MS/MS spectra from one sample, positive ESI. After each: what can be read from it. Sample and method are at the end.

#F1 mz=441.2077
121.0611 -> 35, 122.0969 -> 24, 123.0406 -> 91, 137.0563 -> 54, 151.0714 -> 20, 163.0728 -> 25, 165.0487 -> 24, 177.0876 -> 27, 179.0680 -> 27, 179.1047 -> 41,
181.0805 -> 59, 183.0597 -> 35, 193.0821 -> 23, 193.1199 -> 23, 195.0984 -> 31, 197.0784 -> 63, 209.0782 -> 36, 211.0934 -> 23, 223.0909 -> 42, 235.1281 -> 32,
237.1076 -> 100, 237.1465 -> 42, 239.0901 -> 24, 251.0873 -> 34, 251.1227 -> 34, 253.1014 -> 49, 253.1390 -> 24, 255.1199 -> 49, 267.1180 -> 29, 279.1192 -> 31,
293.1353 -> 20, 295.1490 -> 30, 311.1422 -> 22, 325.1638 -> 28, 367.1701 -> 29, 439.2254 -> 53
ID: C20H34NaO9+; most likely C20H34O9 as [M+Na]+. No structure assigned. A better scan would help confirm this. Estimated probability 0.76. Elutes at 7.7 min.
Annotated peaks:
- m/z 367.1701 C17H28NaO7+
- m/z 295.1490 C14H24NaO5+
- m/z 293.1353 C14H22NaO5+
- m/z 279.1192 C13H20NaO5+
- m/z 267.1180 C12H20NaO5+
- m/z 255.1199 C11H20NaO5+
- m/z 253.1390 C12H22NaO4+
- m/z 251.0873 C11H16NaO5+
- m/z 237.1076 C11H18NaO4+
- m/z 235.1281 C12H20NaO3+
- m/z 211.0934 C9H16NaO4+
- m/z 209.0782 C9H14NaO4+
- m/z 197.0784 C8H14NaO4+
- m/z 195.0984 C9H16NaO3+
- m/z 193.1199 C10H18NaO2+
- m/z 193.0821 C9H14NaO3+
- m/z 179.1047 C9H16NaO2+
- m/z 179.0680 C8H12NaO3+
- m/z 177.0876 C9H14NaO2+
- m/z 163.0728 C8H12NaO2+
- m/z 137.0563 C6H10NaO2+
- m/z 121.0611 C6H10NaO+

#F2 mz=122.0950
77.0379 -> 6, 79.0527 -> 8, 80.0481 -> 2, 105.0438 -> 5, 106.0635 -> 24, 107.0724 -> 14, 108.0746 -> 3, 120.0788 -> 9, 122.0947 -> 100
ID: Losses from the precursor: C2H7N to 77.0379. Low-mass fragments fit 77.0379 C6H5+. Formula: undetermined. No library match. Elutes at 7.7 min.

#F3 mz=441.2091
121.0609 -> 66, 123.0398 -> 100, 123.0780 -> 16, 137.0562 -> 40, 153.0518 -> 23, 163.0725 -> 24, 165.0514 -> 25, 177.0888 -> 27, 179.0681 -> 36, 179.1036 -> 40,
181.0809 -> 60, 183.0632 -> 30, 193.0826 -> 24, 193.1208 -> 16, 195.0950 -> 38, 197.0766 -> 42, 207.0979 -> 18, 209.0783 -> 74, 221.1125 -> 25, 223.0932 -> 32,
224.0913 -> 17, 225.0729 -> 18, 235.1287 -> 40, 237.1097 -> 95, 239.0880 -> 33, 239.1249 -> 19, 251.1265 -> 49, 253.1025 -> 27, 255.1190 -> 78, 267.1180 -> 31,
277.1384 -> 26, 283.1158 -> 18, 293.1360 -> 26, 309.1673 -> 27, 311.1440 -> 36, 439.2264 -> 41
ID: C20H34NaO9+; most likely C20H34O9 as [M+Na]+. No structure assigned. A better scan would help confirm this. Estimated probability 0.81. Elutes at 7.6 min.
Annotated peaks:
- m/z 311.1440 C14H24NaO6+
- m/z 309.1673 C15H26NaO5+
- m/z 293.1360 C14H22NaO5+
- m/z 277.1384 C14H22NaO4+
- m/z 267.1180 C12H20NaO5+
- m/z 255.1190 C11H20NaO5+
- m/z 253.1025 C11H18NaO5+
- m/z 239.1249 C11H20NaO4+
- m/z 239.0880 C10H16NaO5+
- m/z 237.1097 C11H18NaO4+
- m/z 235.1287 C12H20NaO3+
- m/z 225.0729 C9H14NaO5+
- m/z 223.0932 C10H16NaO4+
- m/z 209.0783 C9H14NaO4+
- m/z 207.0979 C10H16NaO3+
- m/z 197.0766 C8H14NaO4+
- m/z 193.0826 C9H14NaO3+
- m/z 183.0632 C7H12NaO4+
- m/z 179.1036 C9H16NaO2+
- m/z 179.0681 C8H12NaO3+
- m/z 177.0888 C9H14NaO2+
- m/z 165.0514 C7H10NaO3+
- m/z 163.0725 C8H12NaO2+
- m/z 153.0518 C6H10NaO3+
- m/z 137.0562 C6H10NaO2+
- m/z 123.0780 C6H12NaO+
- m/z 121.0609 C6H10NaO+

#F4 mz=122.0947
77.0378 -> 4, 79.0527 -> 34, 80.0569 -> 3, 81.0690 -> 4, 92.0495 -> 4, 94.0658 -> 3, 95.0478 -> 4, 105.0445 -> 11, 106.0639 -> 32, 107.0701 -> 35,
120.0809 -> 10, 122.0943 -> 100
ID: Losses from the precursor: C2H7N to 77.0378. Low-mass fragments fit 120.0809 C8H10N+, 107.0701 C4H11O3+, 92.0495 C6H6N+. Formula: undetermined. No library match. Elutes at 7.7 min.

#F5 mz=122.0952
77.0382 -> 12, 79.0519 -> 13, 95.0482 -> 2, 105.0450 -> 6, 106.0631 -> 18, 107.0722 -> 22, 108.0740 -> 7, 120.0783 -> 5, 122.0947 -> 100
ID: Losses from the precursor: C2H7N to 77.0382. Low-mass fragments fit 77.0382 C6H5+. Formula: undetermined. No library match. Elutes at 7.6 min.

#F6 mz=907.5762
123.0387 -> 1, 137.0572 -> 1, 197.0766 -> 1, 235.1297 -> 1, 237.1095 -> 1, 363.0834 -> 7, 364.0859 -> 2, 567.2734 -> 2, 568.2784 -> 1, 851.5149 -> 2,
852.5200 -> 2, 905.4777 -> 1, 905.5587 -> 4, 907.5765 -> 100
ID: C48H84NaO14+; most likely C48H84O14 as [M+Na]+. No structure assigned. A better scan would help confirm this. Estimated probability 0.71. Elutes at 7.4 min.
Annotated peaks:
- m/z 907.5765 C48H84NaO14+ precursor
- m/z 852.5200 C44H77NaO14+•
- m/z 851.5149 C44H76NaO14+
- m/z 567.2734 C27H44NaO11+
- m/z 237.1095 C11H18NaO4+
- m/z 235.1297 C12H20NaO3+
- m/z 197.0766 C8H14NaO4+
- m/z 137.0572 C6H10NaO2+
Possible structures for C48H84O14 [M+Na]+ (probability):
- Alborixin, CCC1OC(C2(C)CC(C)C(O)(C3(C)CCC(C(O)C4(O)OC(CC5(O)OC(C(C)C(O)CC6OC(C(C)C(=O)O)C(C)CC6C)CCC5C)C(C)CC4C)O3)O2)CCC1(C)O: 0.28
- CCC1OC(C2(C)CC(C)C(O)(C3(C)CCC(C(OC)C4(O)OC(CC5(O)OC(C(C)C(O)CC6CCC(C)C(C(C)C(=O)O)O6)CCC5C)C(C)CC4C)O3)O2)CCC1(C)O: 0.10
- other: 0.62

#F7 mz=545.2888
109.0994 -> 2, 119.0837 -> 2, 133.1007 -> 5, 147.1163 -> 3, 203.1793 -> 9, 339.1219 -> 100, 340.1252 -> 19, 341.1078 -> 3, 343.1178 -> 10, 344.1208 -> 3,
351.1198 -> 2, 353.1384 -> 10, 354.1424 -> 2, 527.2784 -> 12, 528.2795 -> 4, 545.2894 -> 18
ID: Losses from the precursor: H2O to 527.2784. Formula candidates: C32H42NaO6+ (score 0.31, explains 96%). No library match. Elutes at 7.5 min.

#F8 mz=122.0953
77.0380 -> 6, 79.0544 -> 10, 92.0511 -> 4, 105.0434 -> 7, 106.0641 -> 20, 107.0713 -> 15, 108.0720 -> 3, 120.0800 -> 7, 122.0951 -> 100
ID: C8H12N+; most likely C8H11N as [M+H]+. No structure assigned. Elutes at 7.5 min.

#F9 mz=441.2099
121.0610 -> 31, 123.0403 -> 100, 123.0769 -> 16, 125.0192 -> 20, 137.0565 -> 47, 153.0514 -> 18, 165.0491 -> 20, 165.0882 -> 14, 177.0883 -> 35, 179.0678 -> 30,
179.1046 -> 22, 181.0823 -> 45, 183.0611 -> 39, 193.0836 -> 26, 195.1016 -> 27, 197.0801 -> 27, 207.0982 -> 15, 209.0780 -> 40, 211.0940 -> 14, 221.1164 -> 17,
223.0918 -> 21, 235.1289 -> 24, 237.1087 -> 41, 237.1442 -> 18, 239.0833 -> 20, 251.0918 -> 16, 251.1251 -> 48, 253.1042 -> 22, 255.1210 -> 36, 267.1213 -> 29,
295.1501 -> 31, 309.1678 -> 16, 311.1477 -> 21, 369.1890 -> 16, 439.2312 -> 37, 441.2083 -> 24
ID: C20H34NaO9+; most likely C20H34O9 as [M+Na]+. No structure assigned. A better scan would help confirm this. Estimated probability 0.78. Elutes at 7.6 min.
Annotated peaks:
- m/z 441.2083 C20H34NaO9+ precursor
- m/z 295.1501 C14H24NaO5+
- m/z 253.1042 C11H18NaO5+
- m/z 251.1251 C12H20NaO4+
- m/z 237.1442 C12H22NaO3+
- m/z 237.1087 C11H18NaO4+
- m/z 235.1289 C12H20NaO3+
- m/z 221.1164 C13H17O3+
- m/z 211.0940 C9H16NaO4+
- m/z 209.0780 C9H14NaO4+
- m/z 207.0982 C10H16NaO3+
- m/z 197.0801 C10H13O4+
- m/z 195.1016 C11H15O3+
- m/z 193.0836 C9H14NaO3+
- m/z 183.0611 C7H12NaO4+
- m/z 181.0823 C8H14NaO3+
- m/z 179.1046 C9H16NaO2+
- m/z 179.0678 C8H12NaO3+
- m/z 177.0883 C9H14NaO2+
- m/z 165.0882 C8H14NaO2+
- m/z 153.0514 C6H10NaO3+
- m/z 137.0565 C6H10NaO2+
- m/z 123.0769 C6H12NaO+
- m/z 121.0610 C6H10NaO+

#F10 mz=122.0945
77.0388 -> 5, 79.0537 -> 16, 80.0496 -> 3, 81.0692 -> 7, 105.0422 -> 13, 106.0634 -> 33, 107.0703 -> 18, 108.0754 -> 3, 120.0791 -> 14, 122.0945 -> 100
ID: Low-mass fragments fit 107.0703 C4H11O3+, 81.0692 C6H9+, 79.0537 C6H7+. Formula: undetermined. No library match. Elutes at 7.7 min.

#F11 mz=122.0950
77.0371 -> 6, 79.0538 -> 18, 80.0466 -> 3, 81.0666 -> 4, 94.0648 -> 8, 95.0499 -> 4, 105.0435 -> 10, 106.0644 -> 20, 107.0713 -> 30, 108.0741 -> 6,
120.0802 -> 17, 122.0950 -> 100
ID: Losses from the precursor: C2H7N to 77.0371. Low-mass fragments fit 120.0802 C8H10N+, 106.0644 C7H8N+, 94.0648 C6H8N+, 79.0538 C6H7+. Formula: undetermined. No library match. Elutes at 7.4 min.

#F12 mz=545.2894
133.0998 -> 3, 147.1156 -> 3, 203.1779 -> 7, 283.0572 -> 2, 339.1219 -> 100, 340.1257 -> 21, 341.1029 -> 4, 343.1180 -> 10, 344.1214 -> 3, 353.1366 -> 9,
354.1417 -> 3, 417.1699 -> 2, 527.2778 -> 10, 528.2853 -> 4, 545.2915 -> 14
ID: Losses from the precursor: H2O to 527.2778. Formula candidates: C29H46NaO6S+ (score 0.08, explains 98%). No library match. Elutes at 7.5 min.

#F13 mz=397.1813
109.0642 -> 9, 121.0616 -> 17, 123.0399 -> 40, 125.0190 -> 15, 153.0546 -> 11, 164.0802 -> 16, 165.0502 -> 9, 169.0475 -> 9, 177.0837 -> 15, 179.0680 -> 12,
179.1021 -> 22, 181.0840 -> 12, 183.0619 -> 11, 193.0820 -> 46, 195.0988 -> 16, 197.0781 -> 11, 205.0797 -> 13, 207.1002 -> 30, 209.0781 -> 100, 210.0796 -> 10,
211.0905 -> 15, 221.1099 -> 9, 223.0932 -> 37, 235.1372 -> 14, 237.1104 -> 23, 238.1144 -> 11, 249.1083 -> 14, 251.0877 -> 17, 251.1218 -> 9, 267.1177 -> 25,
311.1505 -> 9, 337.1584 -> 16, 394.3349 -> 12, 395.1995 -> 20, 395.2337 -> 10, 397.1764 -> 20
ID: C18H30NaO8+; most likely C18H30O8 as [M+Na]+. No structure assigned. A better scan would help confirm this. Estimated probability 0.80. Elutes at 7.7 min.
Annotated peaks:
- m/z 311.1505 C16H23O6+
- m/z 267.1177 C12H20NaO5+
- m/z 251.0877 C11H16NaO5+
- m/z 249.1083 C12H18NaO4+
- m/z 223.0932 C10H16NaO4+
- m/z 209.0781 C9H14NaO4+
- m/z 197.0781 C8H14NaO4+
- m/z 195.0988 C9H16NaO3+
- m/z 193.0820 C9H14NaO3+
- m/z 183.0619 C7H12NaO4+
- m/z 181.0840 C8H14NaO3+
- m/z 179.0680 C8H12NaO3+
- m/z 169.0475 C6H10NaO4+
- m/z 153.0546 C8H9O3+
- m/z 121.0616 C6H10NaO+
- m/z 109.0642 C7H9O+

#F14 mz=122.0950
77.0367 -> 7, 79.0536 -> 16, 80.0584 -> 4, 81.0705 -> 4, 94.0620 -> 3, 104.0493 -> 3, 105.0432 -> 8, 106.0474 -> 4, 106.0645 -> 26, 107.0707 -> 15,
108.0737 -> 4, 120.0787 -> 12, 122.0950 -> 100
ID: Losses from the precursor: C2H7N to 77.0367. Low-mass fragments fit 107.0707 C4H11O3+, 106.0645 C7H8N+, 79.0536 C6H7+. Formula: undetermined. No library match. Elutes at 7.5 min.

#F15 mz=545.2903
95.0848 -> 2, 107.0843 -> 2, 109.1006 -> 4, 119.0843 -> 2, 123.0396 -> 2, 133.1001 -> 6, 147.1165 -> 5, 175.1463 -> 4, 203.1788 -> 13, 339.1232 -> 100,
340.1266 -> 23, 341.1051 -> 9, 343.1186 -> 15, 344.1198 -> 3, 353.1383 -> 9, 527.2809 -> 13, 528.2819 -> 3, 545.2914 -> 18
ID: Losses from the precursor: H2O to 527.2809. Low-mass fragments fit 147.1165 C11H15+. Formula candidates: C29H46NaO6S+ (score 0.26, explains 94%). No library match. Elutes at 7.5 min.

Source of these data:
Organism or sample type: Penicillium janczewskii
Mass spectrometer: impact HD
Study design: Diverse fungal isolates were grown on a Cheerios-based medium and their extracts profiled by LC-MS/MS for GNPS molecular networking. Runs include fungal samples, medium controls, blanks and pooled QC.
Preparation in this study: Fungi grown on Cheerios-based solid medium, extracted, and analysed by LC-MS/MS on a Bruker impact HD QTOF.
Medium: Cheerios-based medium
Material: fungal culture extract
Project: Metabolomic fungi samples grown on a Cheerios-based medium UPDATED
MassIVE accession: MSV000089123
